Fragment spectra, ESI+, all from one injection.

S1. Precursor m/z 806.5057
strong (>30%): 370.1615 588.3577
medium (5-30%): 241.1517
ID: Best ion formula, uncertain: C48H69N3NaO6+. This scan alone may not settle the call. Confidence 0.72. It comes off at 14.2 min.
Peaks: 370.1615 C19H25NNaO5+; 241.1517 C10H22N2NaO3+
Structure candidates for C48H69N3O6 [M+Na]+, most likely first: 12% Irganox 3114, CC(C)(C)c1cc(Cn2c(=O)n(Cc3cc(C(C)(C)C)c(O)c(C(C)(C)C)c3)c(=O)n(Cc3cc(C(C)(C)C)c(O)c(C(C)(C)C)c3)c2=O)cc(C(C)(C)C)c1O; 88% something else

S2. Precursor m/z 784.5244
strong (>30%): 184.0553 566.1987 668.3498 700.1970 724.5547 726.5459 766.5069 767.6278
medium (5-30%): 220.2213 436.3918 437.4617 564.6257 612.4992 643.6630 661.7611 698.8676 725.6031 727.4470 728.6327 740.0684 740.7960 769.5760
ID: Best ion formula, uncertain: C48H70N3O6+. Another ion of the same compound would help confirm this. Some main peaks are unassigned, so the spectrum may be mixed. It comes off at 14.3 min.

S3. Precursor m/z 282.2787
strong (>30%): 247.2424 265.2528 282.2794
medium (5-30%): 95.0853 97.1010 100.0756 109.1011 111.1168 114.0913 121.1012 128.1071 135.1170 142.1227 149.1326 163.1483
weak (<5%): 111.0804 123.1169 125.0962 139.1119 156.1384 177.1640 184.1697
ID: A weak lead: FA 18:1 amide, C18H35NO, [M+H]+. Confidence 0.61. It comes off at 13.9 min.
Peaks: 282.2794 precursor; 265.2528 C18H33O+ loss of NH3; 247.2424 C18H31+ loss of H2O + NH3; 184.1697 C11H22NO+ loss of C7H14; 156.1384 C9H18NO+; 149.1326 C11H17+; 142.1227 C8H16NO+; 139.1119 C9H15O+; 135.1170 C10H15+; 128.1071 C7H14NO+; 125.0962 C8H13O+; 123.1169 C9H15+; 121.1012 C9H13+; 114.0913 C6H12NO+; 111.1168 C8H15+; 111.0804 C7H11O+; 109.1011 C8H13+; 100.0756 C5H10NO+; 97.1010 C7H13+; 95.0853 C7H11+

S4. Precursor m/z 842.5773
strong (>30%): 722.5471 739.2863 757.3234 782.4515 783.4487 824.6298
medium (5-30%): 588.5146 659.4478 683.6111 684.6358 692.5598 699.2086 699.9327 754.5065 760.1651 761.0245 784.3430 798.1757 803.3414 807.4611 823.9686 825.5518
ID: Best ion formula, uncertain: C50H76N5O6+. Another ion of the same compound would help confirm this. It comes off at 14.5 min.

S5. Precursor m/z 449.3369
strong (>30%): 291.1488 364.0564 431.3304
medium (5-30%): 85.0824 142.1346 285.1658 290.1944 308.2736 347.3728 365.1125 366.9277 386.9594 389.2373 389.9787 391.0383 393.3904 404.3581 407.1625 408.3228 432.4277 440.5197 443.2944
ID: Best ion formula, uncertain: C26H45N2O4+. It comes off at 14.0 min.

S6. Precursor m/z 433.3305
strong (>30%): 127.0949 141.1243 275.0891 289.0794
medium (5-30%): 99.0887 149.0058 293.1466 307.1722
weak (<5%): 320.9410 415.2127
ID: Best ion formula, uncertain: C27H45O4+. This scan alone may not settle the call. Some main peaks are unassigned, so the spectrum may be mixed. It comes off at 14.5 min.

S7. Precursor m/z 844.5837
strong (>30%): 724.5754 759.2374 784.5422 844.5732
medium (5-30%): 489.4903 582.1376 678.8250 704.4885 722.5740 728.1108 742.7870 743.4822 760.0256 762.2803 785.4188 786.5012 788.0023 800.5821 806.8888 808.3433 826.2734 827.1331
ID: Best ion formula, uncertain: C49H83NO8P+. This scan alone may not settle the call. It comes off at 14.4 min.

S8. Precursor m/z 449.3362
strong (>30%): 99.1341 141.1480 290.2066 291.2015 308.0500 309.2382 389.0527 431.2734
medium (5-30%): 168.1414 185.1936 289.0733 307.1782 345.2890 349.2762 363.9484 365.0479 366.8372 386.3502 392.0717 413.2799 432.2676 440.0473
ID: Best ion formula, uncertain: C26H45N2O4+. Some main peaks are unassigned, so the spectrum may be mixed. It comes off at 14.6 min.

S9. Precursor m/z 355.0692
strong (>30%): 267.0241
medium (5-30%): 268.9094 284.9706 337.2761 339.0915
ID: Likely inorganic or metal-containing ion. This scan alone may not settle the call. Confidence 0.78. It comes off at 13.7 min.

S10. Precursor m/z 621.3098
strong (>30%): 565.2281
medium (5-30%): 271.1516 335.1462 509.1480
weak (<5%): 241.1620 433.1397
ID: Composition C33H51O7P2+; not identified further. This scan alone may not settle the call. Some main peaks are unassigned, so the spectrum may be mixed. It comes off at 13.0 min.

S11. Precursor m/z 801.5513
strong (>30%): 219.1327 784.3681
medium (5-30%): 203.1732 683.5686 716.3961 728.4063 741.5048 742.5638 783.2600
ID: Best ion formula, uncertain: C48H73N4O6+. This scan alone may not settle the call. It comes off at 14.5 min.

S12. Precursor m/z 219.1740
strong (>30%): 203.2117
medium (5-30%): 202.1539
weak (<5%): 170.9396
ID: Best ion formula, uncertain: C15H23O+. This scan alone may not settle the call. Some main peaks are unassigned, so the spectrum may be mixed. It comes off at 14.4 min.

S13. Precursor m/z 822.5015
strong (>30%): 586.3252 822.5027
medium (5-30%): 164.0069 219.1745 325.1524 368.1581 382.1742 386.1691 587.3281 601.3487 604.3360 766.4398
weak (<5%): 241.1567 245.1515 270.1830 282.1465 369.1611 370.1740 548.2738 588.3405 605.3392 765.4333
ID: Likely formula C48H69N3O7 ([M+Na]+, ion C48H69N3NaO7+). Confidence 0.89. It comes off at 13.5 min.
Peaks: 822.5027 precursor; 766.4398 C44H61N3NaO7+ loss of C4H8; 601.3487 C36H50NaO6+; 588.3405 C33H47N3NaO5+; 386.1691 C18H25N3NaO5+; 382.1742 C19H25N3NaO4+; 370.1740 C18H25N3NaO4+; 368.1581 C18H23N3NaO4+; 325.1524 C17H22N2NaO3+; 282.1465 C16H21NNaO2+; 270.1830 C16H25NNaO+; 245.1515 C14H22NaO2+; 241.1567 C15H22NaO+; 219.1745 C15H23O+; 164.0069 C4H3N3NaO3+
Structure candidates for C48H69N3O7 [M+Na]+, most likely first: 7% CC(C)(C)c1cc(Cn2c(=O)n(Cc3cc(C(C)(C)C)c(O)c(C(C)(C)C)c3)c(=O)n(Cc3cc(C(C)(C)C)c(O)c(C(C)(C)CO)c3)c2=O)cc(C(C)(C)C)c1O (in silico); 4% CC(C)(C)c1cc(Cn2c(=O)n(Cc3cc(C(C)(C)C)c(O)c(C(C)(C)C)c3)c(=O)n(C(O)c3cc(C(C)(C)C)c(O)c(C(C)(C)C)c3)c2=O)cc(C(C)(C)C)c1O (in silico); 4% CC(C)(C)c1cc(Cn2c(=O)n(Cc3cc(C(C)(C)C)c(O)c(C(C)(C)C)c3)c(=O)n(Cc3cc(C(C)(C)C)c(O)c(C(C)(C)C)c3O)c2=O)cc(C(C)(C)C)c1O (in silico); 85% something else

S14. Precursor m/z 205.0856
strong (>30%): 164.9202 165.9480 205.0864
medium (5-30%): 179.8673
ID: Best ion formula, uncertain: C12H13O3+. It comes off at 14.4 min.

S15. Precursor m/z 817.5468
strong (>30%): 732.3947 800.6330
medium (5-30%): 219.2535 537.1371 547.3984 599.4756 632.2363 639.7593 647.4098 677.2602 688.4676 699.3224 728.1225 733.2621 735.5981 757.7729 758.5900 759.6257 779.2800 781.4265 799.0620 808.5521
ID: Best ion formula, uncertain: C48H73N4O7+. Another ion of the same compound would help confirm this. Some main peaks are unassigned, so the spectrum may be mixed. It comes off at 13.6 min.

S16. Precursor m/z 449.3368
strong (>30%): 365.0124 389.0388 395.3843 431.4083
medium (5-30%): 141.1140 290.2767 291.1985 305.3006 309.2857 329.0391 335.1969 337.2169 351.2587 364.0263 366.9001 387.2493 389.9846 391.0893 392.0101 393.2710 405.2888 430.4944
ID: Best ion formula, uncertain: C26H45N2O4+. This scan alone may not settle the call. Some main peaks are unassigned, so the spectrum may be mixed. It comes off at 13.5 min.

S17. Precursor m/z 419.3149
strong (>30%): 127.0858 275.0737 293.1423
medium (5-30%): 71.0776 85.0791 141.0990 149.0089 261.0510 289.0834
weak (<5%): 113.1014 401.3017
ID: Best ion formula, uncertain: C26H43O4+. This scan alone may not settle the call. Some main peaks are unassigned, so the spectrum may be mixed. It comes off at 13.2 min.

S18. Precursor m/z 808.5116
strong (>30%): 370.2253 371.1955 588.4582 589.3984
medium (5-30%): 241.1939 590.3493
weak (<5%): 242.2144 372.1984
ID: Best ion formula, uncertain: C48H69N3NaO6+. The selected precursor is its M+2 isotope peak. Confidence 0.50. It comes off at 14.3 min.

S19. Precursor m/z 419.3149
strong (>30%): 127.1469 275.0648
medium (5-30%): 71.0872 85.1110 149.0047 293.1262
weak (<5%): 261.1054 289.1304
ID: Composition C26H43O4+; not identified further. This scan alone may not settle the call. Some main peaks are unassigned, so the spectrum may be mixed. It comes off at 13.9 min.

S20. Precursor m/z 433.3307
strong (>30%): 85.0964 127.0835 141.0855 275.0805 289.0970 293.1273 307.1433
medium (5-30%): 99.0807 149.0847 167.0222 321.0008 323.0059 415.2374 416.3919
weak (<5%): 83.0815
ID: Best ion formula, uncertain: C27H45O4+. This scan alone may not settle the call. Some main peaks are unassigned, so the spectrum may be mixed. It comes off at 14.0 min.

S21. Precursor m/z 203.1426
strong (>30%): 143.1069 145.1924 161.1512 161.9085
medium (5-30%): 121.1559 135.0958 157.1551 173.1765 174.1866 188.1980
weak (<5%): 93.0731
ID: Unknown. It comes off at 14.3 min.

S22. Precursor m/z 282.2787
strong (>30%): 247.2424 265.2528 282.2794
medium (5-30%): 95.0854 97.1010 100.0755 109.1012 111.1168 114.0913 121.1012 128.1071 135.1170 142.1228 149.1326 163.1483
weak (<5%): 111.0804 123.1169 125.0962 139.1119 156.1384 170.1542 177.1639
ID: A weak lead: FA 18:1 amide, C18H35NO, [M+H]+. Confidence 0.61. It comes off at 13.1 min.
Peaks: 282.2794 precursor; 265.2528 C18H33O+ loss of NH3; 247.2424 C18H31+ loss of H2O + NH3; 170.1542 C10H20NO+; 156.1384 C9H18NO+; 149.1326 C11H17+; 142.1228 C8H16NO+; 139.1119 C9H15O+; 135.1170 C10H15+; 128.1071 C7H14NO+; 125.0962 C8H13O+; 123.1169 C9H15+; 121.1012 C9H13+; 114.0913 C6H12NO+; 111.1168 C8H15+; 111.0804 C7H11O+; 109.1012 C8H13+; 100.0755 C5H10NO+; 97.1010 C7H13+; 95.0854 C7H11+

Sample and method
Source: Homo sapiens
Study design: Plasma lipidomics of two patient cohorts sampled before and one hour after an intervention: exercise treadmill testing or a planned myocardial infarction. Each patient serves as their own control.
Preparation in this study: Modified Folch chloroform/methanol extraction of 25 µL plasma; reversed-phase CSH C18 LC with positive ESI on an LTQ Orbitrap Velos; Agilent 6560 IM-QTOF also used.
Material: plasma
Method: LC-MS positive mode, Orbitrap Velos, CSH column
Extract: modified Folch chloroform/methanol
Title: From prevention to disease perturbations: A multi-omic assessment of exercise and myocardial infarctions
